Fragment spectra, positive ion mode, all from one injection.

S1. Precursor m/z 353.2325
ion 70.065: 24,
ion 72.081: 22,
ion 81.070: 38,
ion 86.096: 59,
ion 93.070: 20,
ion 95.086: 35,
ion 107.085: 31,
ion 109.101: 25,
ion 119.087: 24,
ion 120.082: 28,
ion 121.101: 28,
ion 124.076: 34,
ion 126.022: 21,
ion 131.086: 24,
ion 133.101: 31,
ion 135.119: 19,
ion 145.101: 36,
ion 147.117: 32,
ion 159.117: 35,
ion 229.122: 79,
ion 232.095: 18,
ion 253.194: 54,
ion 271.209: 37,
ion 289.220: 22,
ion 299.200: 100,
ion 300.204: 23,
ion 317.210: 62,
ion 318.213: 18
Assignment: Losses from the precursor: 2 H2O to 317.210, 3 H2O to 299.200. Small ions: 159.117 C12H15+, 147.117 C11H15+, 145.101 C11H13+, 133.101 C10H13+, 131.086 C10H11+, 121.101 C9H13+, 109.101 C8H13+, 107.085 C8H11+, 95.086 C7H11+, 93.070 C7H9+, 86.096 C5H12N+, 81.070 C6H9+, 72.081 C4H10N+, 70.065 C4H8N+. Possible markers: 86.096 (leucine or isoleucine immonium), 70.065 (proline immonium). RT = 3.0 min

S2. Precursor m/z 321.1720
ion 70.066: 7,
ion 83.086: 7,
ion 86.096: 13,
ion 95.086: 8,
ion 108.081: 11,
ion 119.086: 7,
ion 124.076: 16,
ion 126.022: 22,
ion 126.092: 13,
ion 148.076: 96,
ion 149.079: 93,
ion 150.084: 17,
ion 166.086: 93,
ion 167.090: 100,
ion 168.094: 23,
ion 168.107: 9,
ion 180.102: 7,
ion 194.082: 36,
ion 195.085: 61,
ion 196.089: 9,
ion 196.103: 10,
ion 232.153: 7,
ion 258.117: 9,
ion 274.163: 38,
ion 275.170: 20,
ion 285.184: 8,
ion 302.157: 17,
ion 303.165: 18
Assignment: Tentative composition C17H23N2O4+. The selected precursor is its M+2 isotope peak. RT = 3.0 min

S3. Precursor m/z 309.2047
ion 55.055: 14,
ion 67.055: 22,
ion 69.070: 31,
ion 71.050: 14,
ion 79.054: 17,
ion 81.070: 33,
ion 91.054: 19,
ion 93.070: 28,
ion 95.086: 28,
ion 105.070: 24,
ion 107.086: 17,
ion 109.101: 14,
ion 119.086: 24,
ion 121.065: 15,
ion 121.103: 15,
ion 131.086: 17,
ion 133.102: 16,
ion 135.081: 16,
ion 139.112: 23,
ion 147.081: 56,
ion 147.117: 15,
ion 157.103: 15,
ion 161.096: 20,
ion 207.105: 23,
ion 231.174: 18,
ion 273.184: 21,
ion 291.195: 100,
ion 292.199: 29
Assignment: Losses from the precursor: H2O to 291.195, 2 H2O to 273.184. Small ions: 147.117 C11H15+, 133.102 C10H13+, 131.086 C10H11+, 119.086 C9H11+, 109.101 C8H13+, 107.086 C8H11+, 105.070 C8H9+, 95.086 C7H11+, 93.070 C7H9+, 91.054 C7H7+, 81.070 C6H9+, 79.054 C6H7+, 71.050 C4H7O+, 69.070 C5H9+, 67.055 C5H7+, 55.055 C4H7+. Possible markers: 91.054 (benzyl or tropylium). RT = 3.1 min

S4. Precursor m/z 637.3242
ion 70.065: 18 C4H8N+,
ion 72.081: 17 C4H10N+,
ion 86.096: 33 C5H12N+,
ion 104.053: 6,
ion 120.081: 18 C8H10N+,
ion 136.076: 8 C8H10NO+,
ion 148.076: 60 C9H10NO+,
ion 149.079: 6,
ion 159.094: 8,
ion 166.086: 88 C9H12NO2+,
ion 167.090: 9,
ion 180.102: 7 C10H14NO2+,
ion 186.127: 8 C13H16N+,
ion 194.081: 32 C10H12NO3+,
ion 195.086: 4,
ion 271.143: 5 C16H19N2O2+,
ion 273.159: 33 C16H21N2O2+,
ion 274.162: 7,
ion 291.170: 10 C16H23N2O3+,
ion 301.154: 42 C17H21N2O3+,
ion 302.163: 9,
ion 319.165: 62 C17H23N2O4+,
ion 320.168: 12,
ion 343.165: 35 C19H23N2O4+,
ion 344.172: 100 C16H26NO7+,
ion 345.176: 24,
ion 469.256: 5,
ion 637.323: 14 C34H45N4O8+ (precursor)
Assignment: Tentative composition C34H45N4O8+. Another ion of the same compound would help confirm this. RT = 3.0 min

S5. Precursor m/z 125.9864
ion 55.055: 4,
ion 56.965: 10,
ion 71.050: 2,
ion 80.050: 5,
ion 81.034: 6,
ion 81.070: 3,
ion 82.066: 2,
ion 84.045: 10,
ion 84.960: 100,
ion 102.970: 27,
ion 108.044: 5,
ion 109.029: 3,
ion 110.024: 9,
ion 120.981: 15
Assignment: Probably not a sample metabolite as such: calcium adduct ion, CaC3H4NO2+. RT = 3.0 min

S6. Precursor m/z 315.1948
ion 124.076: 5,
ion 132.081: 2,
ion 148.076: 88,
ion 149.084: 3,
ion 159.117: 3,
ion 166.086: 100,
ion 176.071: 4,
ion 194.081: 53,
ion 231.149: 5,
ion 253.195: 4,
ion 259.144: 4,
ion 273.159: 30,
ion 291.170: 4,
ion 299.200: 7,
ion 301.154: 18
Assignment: The ion is C20H27O3+. This scan alone may not settle the call. Much of the strong signal is not assigned to this ion. RT = 3.0 min

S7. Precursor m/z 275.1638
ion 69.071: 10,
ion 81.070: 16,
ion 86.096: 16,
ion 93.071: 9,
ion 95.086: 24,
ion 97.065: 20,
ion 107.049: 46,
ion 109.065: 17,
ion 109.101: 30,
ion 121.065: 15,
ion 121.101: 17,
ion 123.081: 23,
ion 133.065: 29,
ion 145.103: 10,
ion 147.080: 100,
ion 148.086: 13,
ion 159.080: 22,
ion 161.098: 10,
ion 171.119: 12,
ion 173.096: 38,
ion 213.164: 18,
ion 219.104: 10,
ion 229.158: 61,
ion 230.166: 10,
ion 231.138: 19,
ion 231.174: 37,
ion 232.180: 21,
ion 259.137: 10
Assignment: Losses from the precursor: CO2 to 231.174, CH2O2 to 229.158. Small ions: 121.101 C9H13+, 109.101 C8H13+, 95.086 C7H11+, 93.071 C7H9+, 86.096 C5H12N+, 81.070 C6H9+, 69.071 C5H9+. Possible markers: 86.096 (leucine or isoleucine immonium). RT = 3.0 min

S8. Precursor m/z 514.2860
ion 70.065: 20 C4H8N+,
ion 72.081: 22 C4H10N+,
ion 84.045: 5 C4H6NO+,
ion 84.081: 7 C5H10N+,
ion 86.096: 100 C5H12N+,
ion 87.101: 7,
ion 95.087: 5 C7H11+,
ion 110.071: 7,
ion 120.081: 19 C8H10N+,
ion 126.022: 38 C2H8NO3S+,
ion 128.107: 11 C7H14NO+,
ion 129.102: 11,
ion 136.078: 12,
ion 156.077: 5,
ion 157.101: 6 C12H13+,
ion 159.094: 6,
ion 208.064: 13 C7H14NO4S+,
ion 211.150: 5 C13H23S+,
ion 213.166: 5 C13H25S+,
ion 225.162: 6,
ion 245.186: 6,
ion 270.181: 12,
ion 317.232: 5,
ion 335.237: 23 C24H31O+,
ion 336.240: 7,
ion 353.248: 7 C24H33O2+,
ion 460.252: 8 C26H38NO4S+,
ion 478.262: 7 C26H40NO5S+
Assignment: Tentative composition C26H44NO7S+. Class: Steroids and steroid derivatives. This scan alone may not settle the call. RT = 3.0 min.
Candidates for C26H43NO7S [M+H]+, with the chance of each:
- 7-oxo-taurodeoxycholate, CC(CCC(=O)NCCS(=O)(=O)O)C1CCC2C3C(=O)CC4CC(O)CCC4(C)C3CC(O)C12C (0.15)
- something else (0.85)

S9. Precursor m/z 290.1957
ion 69.070: 28 C5H9+,
ion 81.070: 46 C6H9+,
ion 86.097: 22,
ion 91.055: 19 C7H7+,
ion 93.070: 36 C7H9+,
ion 95.086: 43 C7H11+,
ion 105.070: 45 C8H9+,
ion 107.086: 32 C8H11+,
ion 109.101: 23 C8H13+,
ion 119.086: 35 C9H11+,
ion 121.066: 20,
ion 121.101: 25 C9H13+,
ion 131.086: 41 C10H11+,
ion 133.101: 31 C10H13+,
ion 135.081: 25 C9H11O+,
ion 143.087: 24,
ion 145.101: 38 C11H13+,
ion 147.081: 49 C10H11O+,
ion 147.119: 21,
ion 157.103: 25,
ion 159.119: 19,
ion 161.097: 25 C11H13O+,
ion 166.086: 100,
ion 171.119: 21,
ion 227.143: 54,
ion 245.154: 27,
ion 273.153: 30,
ion 273.189: 43
Assignment: Tentative composition C14H28NO5+. This scan alone may not settle the call. RT = 3.1 min

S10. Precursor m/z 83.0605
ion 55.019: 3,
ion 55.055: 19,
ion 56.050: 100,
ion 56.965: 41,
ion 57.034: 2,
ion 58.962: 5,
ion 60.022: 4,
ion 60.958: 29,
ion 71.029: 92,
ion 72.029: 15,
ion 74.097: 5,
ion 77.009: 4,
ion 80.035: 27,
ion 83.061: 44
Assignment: The ion is C4H7N2+. This scan alone may not settle the call. Much of the strong signal is not assigned to this ion. RT = 3.1 min

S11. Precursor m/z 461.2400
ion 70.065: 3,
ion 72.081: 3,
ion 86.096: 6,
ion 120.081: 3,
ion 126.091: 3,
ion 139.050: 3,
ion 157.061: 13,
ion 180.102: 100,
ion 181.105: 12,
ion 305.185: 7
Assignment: Small ions: 157.061 C6H9N2O3+, 86.096 C5H12N+. Candidate ion formulas, none certain: C23H33N4O6+ (score 0.12, explains 93%). RT = 3.0 min

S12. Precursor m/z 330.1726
ion 69.070: 14 C5H9+,
ion 81.070: 23 C6H9+,
ion 86.097: 13 C5H12N+,
ion 93.070: 25 C7H9+,
ion 95.086: 42 C7H11+,
ion 105.070: 12 C8H9+,
ion 107.086: 99 C8H11+,
ion 108.089: 11,
ion 109.101: 34 C8H13+,
ion 121.101: 54 C9H13+,
ion 126.022: 36 C2H8NO3S+,
ion 133.101: 17 C10H13+,
ion 135.117: 13 C10H15+,
ion 145.101: 21 C11H13+,
ion 147.117: 23 C11H15+,
ion 149.096: 23 C10H13O+,
ion 149.133: 100 C11H17+,
ion 150.136: 13,
ion 163.112: 22 C11H15O+,
ion 177.164: 28 C13H21+,
ion 187.148: 34 C14H19+,
ion 205.159: 89 C14H21O+,
ion 206.162: 16,
ion 208.064: 21 C7H14NO4S+,
ion 267.174: 26,
ion 285.184: 27,
ion 313.184: 17,
ion 330.174: 14 C16H28NO4S+ (precursor)
Assignment: Tentative composition C16H28NO4S+. This scan alone may not settle the call. RT = 3.1 min

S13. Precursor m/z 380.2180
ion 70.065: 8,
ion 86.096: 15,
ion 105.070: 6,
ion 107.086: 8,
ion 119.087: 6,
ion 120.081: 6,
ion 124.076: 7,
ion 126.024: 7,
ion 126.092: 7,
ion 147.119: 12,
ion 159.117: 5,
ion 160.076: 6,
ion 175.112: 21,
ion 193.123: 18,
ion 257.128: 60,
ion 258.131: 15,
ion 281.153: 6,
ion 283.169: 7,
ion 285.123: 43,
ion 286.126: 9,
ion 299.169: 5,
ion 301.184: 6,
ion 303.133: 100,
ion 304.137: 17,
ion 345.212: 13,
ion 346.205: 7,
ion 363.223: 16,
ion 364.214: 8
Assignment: Small ions: 159.117 C12H15+, 120.081 C8H10N+, 107.086 C8H11+, 105.070 C8H9+, 86.096 C5H12N+, 70.065 C4H8N+. Possible markers: 86.096 (leucine or isoleucine immonium). RT = 3.1 min

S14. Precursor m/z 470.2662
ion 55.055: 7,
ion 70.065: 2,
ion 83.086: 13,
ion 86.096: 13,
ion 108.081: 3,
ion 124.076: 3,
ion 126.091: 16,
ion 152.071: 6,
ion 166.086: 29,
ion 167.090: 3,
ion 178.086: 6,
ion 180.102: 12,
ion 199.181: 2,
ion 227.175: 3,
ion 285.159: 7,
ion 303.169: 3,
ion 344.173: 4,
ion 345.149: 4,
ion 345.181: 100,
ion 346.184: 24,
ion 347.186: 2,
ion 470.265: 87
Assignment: Small ions: 86.096 C5H12N+, 83.086 C6H11+, 55.055 C4H7+. RT = 3.1 min

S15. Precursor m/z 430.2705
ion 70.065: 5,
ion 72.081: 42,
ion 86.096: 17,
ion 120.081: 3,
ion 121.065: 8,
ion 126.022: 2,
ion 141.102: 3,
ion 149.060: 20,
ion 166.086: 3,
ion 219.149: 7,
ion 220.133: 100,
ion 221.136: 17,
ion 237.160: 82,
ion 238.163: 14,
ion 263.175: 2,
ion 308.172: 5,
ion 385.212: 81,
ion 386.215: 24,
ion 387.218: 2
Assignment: Losses from the precursor: C2H7N to 385.212. Small ions: 86.096 C5H12N+, 72.081 C4H10N+. Possible markers: 86.096 (leucine or isoleucine immonium). Candidate ion formulas, none certain: C24H36N3O4+ (score 0.14, explains 89%). RT = 3.1 min

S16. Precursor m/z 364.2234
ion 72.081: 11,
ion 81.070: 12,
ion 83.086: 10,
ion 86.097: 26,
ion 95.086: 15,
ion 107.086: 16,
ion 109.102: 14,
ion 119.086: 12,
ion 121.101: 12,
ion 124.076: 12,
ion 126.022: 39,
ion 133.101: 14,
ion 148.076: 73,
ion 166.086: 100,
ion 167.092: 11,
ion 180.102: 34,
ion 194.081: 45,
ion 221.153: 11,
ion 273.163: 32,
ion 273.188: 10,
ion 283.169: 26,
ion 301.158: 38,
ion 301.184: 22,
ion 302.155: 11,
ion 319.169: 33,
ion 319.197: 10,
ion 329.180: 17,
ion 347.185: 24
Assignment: Probably not a sample metabolite as such: calcium adduct ion, CaC16H38NO3S+. RT = 3.1 min

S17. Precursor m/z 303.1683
ion 120.081: 2,
ion 124.076: 23 C7H10NO+,
ion 138.092: 4,
ion 180.102: 100 C10H14NO2+,
ion 181.105: 12,
ion 303.167: 3
Assignment: Tentative composition C17H23N2O3+. RT = 3.0 min

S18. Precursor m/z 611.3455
ion 70.065: 34 C4H8N+,
ion 72.081: 22 C4H10N+,
ion 74.060: 8 C3H8NO+,
ion 83.086: 7 C6H11+,
ion 84.045: 7 C4H6NO+,
ion 86.096: 59 C5H12N+,
ion 98.060: 11 C5H8NO+,
ion 110.071: 9 C5H8N3+,
ion 120.081: 25 C8H10N+,
ion 126.022: 15,
ion 136.076: 19 C8H10NO+,
ion 157.133: 7 C8H17N2O+,
ion 166.086: 23 C9H12NO2+,
ion 180.102: 14 C10H14NO2+,
ion 185.132: 9 C14H17+,
ion 187.144: 10 C9H19N2O2+,
ion 215.139: 8 C10H19N2O3+,
ion 335.236: 15 C24H31O+,
ion 343.165: 8 C19H23N2O4+,
ion 344.172: 17 C16H26NO7+,
ion 345.180: 100 C19H25N2O4+,
ion 346.183: 22,
ion 460.252: 8,
ion 470.265: 23 C26H36N3O5+,
ion 471.269: 10,
ion 478.266: 7,
ion 486.260: 25 C26H36N3O6+,
ion 611.343: 44 C33H47N4O7+ (precursor)
Assignment: C33H47N4O7+; most likely C33H46N4O7 as [M+H]+. No structure assigned. RT = 3.0 min

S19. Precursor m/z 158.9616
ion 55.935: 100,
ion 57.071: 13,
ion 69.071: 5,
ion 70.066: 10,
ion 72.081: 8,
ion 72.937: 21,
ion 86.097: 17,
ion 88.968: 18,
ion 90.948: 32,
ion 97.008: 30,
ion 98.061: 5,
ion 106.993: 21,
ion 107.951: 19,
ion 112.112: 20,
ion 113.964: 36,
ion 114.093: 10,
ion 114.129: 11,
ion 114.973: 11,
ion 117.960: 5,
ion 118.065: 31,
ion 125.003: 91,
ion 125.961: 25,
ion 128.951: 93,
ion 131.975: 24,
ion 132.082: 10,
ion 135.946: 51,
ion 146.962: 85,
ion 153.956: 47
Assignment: Reads as inorganic or metal-containing ion. RT = 3.0 min

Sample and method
Organism or sample type: Mus musculus
Mass spectrometer: Q-Exactive
Preparation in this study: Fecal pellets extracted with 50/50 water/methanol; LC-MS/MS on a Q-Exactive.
Medium: high-fat diet
Treatment: intermittent hypoxia (IHH)
Extract: 50/50 water/methanol
Latitude and longitude as deposited: 32.84 N, 117.26 W
Setting: In chamber
Genotype: LDLR knockout
Cage: 5
Material: feces
Time: collection 2
Dose: 6 weeks
Dataset: Mouse Fecal Metabolites
Repository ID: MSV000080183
